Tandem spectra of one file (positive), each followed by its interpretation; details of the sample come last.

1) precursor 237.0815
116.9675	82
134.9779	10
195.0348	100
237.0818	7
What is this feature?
Reads as calcium adduct ion (CaC8H21O3S+). (p = 0.93). tR 22.7 min.

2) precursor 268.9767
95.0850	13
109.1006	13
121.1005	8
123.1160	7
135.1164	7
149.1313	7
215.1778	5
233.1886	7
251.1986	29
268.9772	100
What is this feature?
No annotation. tR 22.7 min.

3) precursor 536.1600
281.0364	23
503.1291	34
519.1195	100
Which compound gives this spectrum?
Likely siloxane background ion. A better scan would help confirm this. (p = 0.93). tR 22.9 min.

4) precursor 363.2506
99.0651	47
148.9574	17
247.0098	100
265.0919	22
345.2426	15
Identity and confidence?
Composition C22H35O4+; not identified further. A better scan would help confirm this. Much of the strong signal is not assigned to this ion. tR 22.9 min.

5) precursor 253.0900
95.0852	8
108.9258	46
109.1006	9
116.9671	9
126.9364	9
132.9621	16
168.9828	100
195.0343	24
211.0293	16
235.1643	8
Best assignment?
Low-mass fragments fit 109.1006 C8H13+, 95.0852 C7H11+. tR 23.0 min.

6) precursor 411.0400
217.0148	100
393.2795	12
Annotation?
Formula candidates: C12H16N2O12P+, score 0.23. tR 23.1 min.

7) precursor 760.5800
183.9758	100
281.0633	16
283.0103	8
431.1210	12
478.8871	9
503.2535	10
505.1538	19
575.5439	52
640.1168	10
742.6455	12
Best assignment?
Ion formula probably C42H83NO8P+. tR 23.3 min.

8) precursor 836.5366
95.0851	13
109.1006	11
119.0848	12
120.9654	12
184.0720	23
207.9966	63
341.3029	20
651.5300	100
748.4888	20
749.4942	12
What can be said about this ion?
A weak lead: PS 40:6, C46H78NO10P, [M+H]+. (p = 0.69). tR 23.4 min.
Peak assignments: 748.4888 = C42H71NO8P+ (loss of C4H8O2); 341.3029 = C21H41O3+; 184.0720 = C5H15NO4P+; 119.0848 = C9H11+; 109.1006 = C8H13+; 95.0851 = C7H11+

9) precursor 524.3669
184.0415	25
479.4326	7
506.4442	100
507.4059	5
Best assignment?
Composition C26H55NO7P+; not identified further. Much of the strong signal is not assigned to this ion. tR 23.4 min.

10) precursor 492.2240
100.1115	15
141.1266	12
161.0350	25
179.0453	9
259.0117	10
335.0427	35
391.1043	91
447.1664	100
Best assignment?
Precursor loses C2H7N to 447.1664. Low-mass fragments fit 141.1266 C9H17O+, 100.1115 C6H14N+. tR 23.6 min.

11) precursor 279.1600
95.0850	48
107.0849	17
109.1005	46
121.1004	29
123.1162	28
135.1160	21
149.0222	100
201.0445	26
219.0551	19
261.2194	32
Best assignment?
Low-mass fragments fit 135.1160 C10H15+, 123.1162 C9H15+, 121.1004 C9H13+, 109.1005 C8H13+, 107.0849 C8H11+, 95.0850 C7H11+. Formula candidates: C13H27O4S+, score 0.43. tR 23.6 min.

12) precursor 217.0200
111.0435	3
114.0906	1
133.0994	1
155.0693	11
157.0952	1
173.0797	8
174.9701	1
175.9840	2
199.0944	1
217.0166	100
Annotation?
No annotation. tR 23.6 min.

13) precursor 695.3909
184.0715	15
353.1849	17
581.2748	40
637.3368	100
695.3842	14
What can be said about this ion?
No confident match or formula. tR 23.7 min.

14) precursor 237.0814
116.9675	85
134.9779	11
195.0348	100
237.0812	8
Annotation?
Reads as calcium adduct ion (CaC8H21O3S+). (p = 0.93). tR 23.8 min.

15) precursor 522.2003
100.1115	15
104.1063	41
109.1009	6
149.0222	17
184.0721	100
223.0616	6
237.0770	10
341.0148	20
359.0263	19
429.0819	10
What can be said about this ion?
Low-mass fragments fit 109.1009 C8H13+, 104.1063 C5H14NO+, 100.1115 C6H14N+. Possible markers: 104.1063 (choline). tR 23.8 min.

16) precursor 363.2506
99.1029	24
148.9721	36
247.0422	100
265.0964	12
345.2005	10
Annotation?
Composition C22H35O4+; not identified further. A better scan would help confirm this. Much of the strong signal is not assigned to this ion. tR 24.0 min.

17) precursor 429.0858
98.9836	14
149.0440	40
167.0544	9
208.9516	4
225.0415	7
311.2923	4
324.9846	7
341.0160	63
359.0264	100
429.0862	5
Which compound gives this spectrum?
Likely siloxane background ion. (p = 0.95). tR 24.0 min.

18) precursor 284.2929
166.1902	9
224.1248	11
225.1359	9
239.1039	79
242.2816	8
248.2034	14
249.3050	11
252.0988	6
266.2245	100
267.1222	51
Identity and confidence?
Ion formula probably C18H38NO+. Much of the strong signal is not assigned to this ion. tR 24.1 min.

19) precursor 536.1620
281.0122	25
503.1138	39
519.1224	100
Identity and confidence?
Likely siloxane background ion. A better scan would help confirm this. (p = 0.93). tR 24.1 min.

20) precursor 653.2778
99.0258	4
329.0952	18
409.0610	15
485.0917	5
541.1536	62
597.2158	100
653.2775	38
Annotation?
Precursor loses C4H8 to 597.2158. Formula candidates: C36H42N2NaO8+, score 0.16. tR 24.2 min.

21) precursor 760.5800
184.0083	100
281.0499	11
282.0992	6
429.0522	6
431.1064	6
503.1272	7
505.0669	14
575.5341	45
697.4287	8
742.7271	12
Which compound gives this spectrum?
Composition C42H83NO8P+; not identified further. tR 24.4 min.

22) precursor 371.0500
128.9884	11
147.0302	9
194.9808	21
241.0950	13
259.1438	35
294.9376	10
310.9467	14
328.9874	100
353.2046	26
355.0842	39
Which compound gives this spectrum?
Likely metal adduct ion. A better scan would help confirm this. (p = 0.57). tR 24.6 min.

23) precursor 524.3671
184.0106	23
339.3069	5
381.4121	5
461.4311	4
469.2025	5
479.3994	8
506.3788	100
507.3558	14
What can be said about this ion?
Composition C26H55NO7P+; not identified further. A better scan would help confirm this. Much of the strong signal is not assigned to this ion. tR 24.7 min.

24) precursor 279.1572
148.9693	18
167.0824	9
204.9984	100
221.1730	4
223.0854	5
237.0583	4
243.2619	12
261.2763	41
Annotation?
Composition C16H23O4+; not identified further. A better scan would help confirm this. Much of the strong signal is not assigned to this ion. tR 24.8 min.

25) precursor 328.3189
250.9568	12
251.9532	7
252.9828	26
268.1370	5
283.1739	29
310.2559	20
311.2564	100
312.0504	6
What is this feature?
Ion formula probably C20H42NO2+. Much of the strong signal is not assigned to this ion. tR 24.8 min.

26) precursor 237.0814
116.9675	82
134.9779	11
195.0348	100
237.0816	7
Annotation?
Reads as calcium adduct ion (CaC8H21O3S+). (p = 0.93). tR 24.9 min.

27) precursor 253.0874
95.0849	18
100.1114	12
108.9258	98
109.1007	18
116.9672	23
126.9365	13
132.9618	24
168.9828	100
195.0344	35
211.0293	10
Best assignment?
Low-mass fragments fit 109.1007 C8H13+, 95.0849 C7H11+. tR 25.0 min.

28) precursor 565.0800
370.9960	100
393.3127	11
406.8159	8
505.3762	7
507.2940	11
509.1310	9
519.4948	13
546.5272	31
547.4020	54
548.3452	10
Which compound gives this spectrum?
Ion formula probably C16H27N2O16P2+. A better scan would help confirm this. tR 25.1 min.

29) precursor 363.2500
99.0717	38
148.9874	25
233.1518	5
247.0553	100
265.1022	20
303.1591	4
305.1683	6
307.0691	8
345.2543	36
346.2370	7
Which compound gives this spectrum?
Composition C22H35O4+; not identified further. A better scan would help confirm this. Much of the strong signal is not assigned to this ion. tR 25.2 min.

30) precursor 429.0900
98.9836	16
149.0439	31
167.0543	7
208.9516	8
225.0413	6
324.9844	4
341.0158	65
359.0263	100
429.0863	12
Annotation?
Likely siloxane background ion. (p = 0.95). tR 25.3 min.

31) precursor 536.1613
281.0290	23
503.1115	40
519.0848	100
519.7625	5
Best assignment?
Likely siloxane background ion. A better scan would help confirm this. (p = 0.93). tR 25.3 min.

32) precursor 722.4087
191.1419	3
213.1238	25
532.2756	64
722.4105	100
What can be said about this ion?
C42H57N3NaO6+; most likely C42H57N3O6 as [M+Na]+. No structure assigned. Likely class: Benzene and substituted derivatives. (p = 0.89). tR 25.4 min.
Peak assignments: 722.4105 = C42H57N3NaO6+ precursor; 213.1238 = C13H18NaO+; 191.1419 = C13H19O+
Ranked candidates for C42H57N3O6 [M+Na]+: Antioxidant TH-1790, Cc1cc(C(C)(C)C)c(O)c(C)c1Cn1c(=O)n(Cc2c(C)cc(C(C)(C)C)c(O)c2C)c(=O)n(Cc2c(C)cc(C(C)(C)C)c(O)c2C)c1=O, p=30%; CCc1cc(Cn2c(=O)n(Cc3cc(CC)c(O)c(C(C)(C)C)c3)c(=O)n(Cc3cc(CC)c(O)c(C(C)(C)C)c3)c2=O)cc(C(C)(C)C)c1O, p=4%; CC(C)c1cc(Cn2c(=O)n(Cc3cc(C(C)C)c(O)c(C(C)C)c3)c(=O)n(Cc3cc(C(C)C)c(O)c(C(C)C)c3)c2=O)cc(C(C)C)c1O, p=4%; not listed, p=62%

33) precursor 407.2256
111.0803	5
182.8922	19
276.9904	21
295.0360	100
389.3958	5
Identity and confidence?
Composition C20H39O4S2+; not identified further. A better scan would help confirm this. Much of the strong signal is not assigned to this ion. tR 25.8 min.

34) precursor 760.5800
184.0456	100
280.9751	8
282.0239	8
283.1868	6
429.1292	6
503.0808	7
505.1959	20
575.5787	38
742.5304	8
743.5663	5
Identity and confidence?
Composition C42H83NO8P+; not identified further. A better scan would help confirm this. tR 25.8 min.

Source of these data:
Organism: Mus musculus
Instrument: LTQ Orbitrap Velos
Study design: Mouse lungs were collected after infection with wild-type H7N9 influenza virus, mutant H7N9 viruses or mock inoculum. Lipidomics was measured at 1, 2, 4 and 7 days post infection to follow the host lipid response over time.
Run details: method: lipidomics LC-MS/MS positive mode, LTQ Orbitrap Velos; material: lung; time: 2 days; treatment: mock infection (PBS)
Data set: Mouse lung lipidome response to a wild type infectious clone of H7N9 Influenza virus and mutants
Tags: omics, lipidomics, H7N9
